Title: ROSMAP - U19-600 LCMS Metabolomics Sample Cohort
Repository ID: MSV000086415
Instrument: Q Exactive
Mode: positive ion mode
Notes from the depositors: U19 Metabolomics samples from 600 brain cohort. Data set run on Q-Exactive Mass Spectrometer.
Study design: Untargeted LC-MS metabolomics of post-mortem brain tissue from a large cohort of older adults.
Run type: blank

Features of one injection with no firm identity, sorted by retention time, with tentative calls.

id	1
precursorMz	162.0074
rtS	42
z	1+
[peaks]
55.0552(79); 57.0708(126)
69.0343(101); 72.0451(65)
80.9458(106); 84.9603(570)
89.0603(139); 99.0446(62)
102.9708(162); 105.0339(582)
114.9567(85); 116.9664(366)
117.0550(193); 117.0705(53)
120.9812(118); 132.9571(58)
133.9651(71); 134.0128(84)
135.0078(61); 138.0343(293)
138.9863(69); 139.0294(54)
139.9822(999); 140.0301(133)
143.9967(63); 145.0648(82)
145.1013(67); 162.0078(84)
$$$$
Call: Likely inorganic or metal-containing ion. A better scan would help confirm this. (p = 0.78)

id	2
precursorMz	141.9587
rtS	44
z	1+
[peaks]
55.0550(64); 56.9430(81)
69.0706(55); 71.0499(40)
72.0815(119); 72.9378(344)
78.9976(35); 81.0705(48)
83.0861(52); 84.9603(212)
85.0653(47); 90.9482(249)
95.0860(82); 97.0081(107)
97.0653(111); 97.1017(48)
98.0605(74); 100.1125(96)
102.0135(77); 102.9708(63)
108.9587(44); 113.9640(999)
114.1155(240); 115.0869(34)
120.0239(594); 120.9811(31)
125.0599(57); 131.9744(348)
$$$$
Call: Likely inorganic or metal-containing ion. (p = 0.80)

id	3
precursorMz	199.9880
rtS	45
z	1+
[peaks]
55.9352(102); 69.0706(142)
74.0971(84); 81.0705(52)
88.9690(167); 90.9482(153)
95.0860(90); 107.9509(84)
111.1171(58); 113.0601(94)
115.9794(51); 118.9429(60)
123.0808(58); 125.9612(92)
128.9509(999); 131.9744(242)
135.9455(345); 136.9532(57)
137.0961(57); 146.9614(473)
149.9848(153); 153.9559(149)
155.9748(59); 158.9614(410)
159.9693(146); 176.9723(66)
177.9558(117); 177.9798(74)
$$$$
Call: Likely inorganic or metal-containing ion. (p = 0.80)
